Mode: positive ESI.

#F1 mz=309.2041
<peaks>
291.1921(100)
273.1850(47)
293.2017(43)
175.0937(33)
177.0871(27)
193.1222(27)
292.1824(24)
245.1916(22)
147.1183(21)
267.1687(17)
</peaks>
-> Ion formula probably C18H29O4+. Eluted at 319 s.

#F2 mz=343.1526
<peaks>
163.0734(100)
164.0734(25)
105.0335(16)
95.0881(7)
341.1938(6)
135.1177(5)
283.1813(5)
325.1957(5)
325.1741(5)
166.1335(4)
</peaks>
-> Ion formula probably C20H23O5+. Much of the strong signal is not assigned to this ion. Eluted at 321 s.

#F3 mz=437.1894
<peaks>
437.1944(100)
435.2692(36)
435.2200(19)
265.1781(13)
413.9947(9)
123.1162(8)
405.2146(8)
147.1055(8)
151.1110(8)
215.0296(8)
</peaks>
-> Ion formula probably C24H30NaO6+. Another ion of the same compound would help confirm this. Eluted at 312 s.

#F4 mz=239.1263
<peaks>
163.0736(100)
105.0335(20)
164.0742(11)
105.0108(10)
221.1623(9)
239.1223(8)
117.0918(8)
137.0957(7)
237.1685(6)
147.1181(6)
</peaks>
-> Ion formula C13H19O4+; adduct and structure open. A better scan would help confirm this. Much of the strong signal is not assigned to this ion. Eluted at 320 s.

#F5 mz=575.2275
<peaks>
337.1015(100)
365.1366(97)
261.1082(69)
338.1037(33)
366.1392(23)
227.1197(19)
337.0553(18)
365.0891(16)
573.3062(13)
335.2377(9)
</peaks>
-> C31H36NaO9+; most likely C31H36O9 as [M+Na]+. No structure assigned. Eluted at 311 s.
Annotated peaks: 365.0891: C17H17O9+; 337.1015: C18H18NaO5+; 261.1082: C13H18NaO4+

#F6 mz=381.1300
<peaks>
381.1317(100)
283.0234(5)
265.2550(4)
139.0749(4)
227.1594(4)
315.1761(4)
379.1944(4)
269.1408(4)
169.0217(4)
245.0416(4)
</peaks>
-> Ion formula probably C20H22NaO6+. Eluted at 318 s.

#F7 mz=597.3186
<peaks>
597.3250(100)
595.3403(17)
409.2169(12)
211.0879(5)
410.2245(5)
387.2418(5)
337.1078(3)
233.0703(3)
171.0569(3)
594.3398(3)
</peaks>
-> Ion formula probably C29H50NaO11+. Another ion of the same compound would help confirm this. Eluted at 308 s.

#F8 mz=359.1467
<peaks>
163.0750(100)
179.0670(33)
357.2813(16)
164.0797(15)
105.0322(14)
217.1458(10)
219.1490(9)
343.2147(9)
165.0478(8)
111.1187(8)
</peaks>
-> C20H23O6+; most likely C20H22O6 as [M+H]+. No structure assigned. Eluted at 321 s.
Annotated peaks: 163.0750: C10H11O2+ (loss of C10H12O4); 105.0322: C7H5O+

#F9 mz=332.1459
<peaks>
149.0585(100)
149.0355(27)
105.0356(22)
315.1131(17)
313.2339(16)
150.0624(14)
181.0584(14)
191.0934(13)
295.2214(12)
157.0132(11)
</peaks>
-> Ion formula probably C18H22NO5+. A better scan would help confirm this. Eluted at 318 s.

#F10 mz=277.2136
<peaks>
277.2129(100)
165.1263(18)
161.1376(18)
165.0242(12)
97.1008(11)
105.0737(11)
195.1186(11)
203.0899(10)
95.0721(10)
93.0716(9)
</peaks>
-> Low-mass fragments fit 97.1008 C7H13+. Eluted at 315 s.

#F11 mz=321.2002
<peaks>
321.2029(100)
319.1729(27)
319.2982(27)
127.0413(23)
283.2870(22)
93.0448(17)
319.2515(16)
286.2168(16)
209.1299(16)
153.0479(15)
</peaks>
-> Not annotated. Eluted at 318 s.

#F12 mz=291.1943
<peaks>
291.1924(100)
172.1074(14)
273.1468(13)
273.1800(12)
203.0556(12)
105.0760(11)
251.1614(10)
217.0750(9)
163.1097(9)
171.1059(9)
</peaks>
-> Ion formula C18H27O3+; adduct and structure open. A better scan would help confirm this. Eluted at 316 s.

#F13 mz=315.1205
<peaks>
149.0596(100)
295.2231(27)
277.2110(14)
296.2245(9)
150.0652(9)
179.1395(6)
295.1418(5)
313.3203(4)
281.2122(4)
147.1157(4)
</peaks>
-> C18H19O5+; most likely C18H18O5 as [M+H]+. No structure assigned. A better scan would help confirm this. Eluted at 318 s.
Chance of each structure for C18H18O5 [M+H]+: Diethylene glycol dibenzoate, O=C(OCCOCCOC(=O)c1ccccc1)c1ccccc1 0.23; none of these 0.77
Annotated peaks: 149.0596: C9H9O2+ (loss of C9H10O3); 147.1157: C11H15+ (loss of C7H4O5)

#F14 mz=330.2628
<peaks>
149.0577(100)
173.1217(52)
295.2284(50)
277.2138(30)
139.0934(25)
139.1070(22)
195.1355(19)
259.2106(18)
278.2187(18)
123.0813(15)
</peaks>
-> Ion formula probably C18H36NO4+. Much of the strong signal is not assigned to this ion. Eluted at 315 s.

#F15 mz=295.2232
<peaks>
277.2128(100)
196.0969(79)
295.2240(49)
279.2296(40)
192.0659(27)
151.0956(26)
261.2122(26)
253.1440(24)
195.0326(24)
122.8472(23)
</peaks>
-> Ion formula probably C18H31O3+. A better scan would help confirm this. Much of the strong signal is not assigned to this ion. Eluted at 305 s.

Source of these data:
Organism or sample type: Homo sapiens
Instrument: maXis
Extract: 80% methanol
Material: skin swab
Treatment: decomposition of donor body outdoors
Method: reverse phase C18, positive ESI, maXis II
Clinical group: deceased
Dataset: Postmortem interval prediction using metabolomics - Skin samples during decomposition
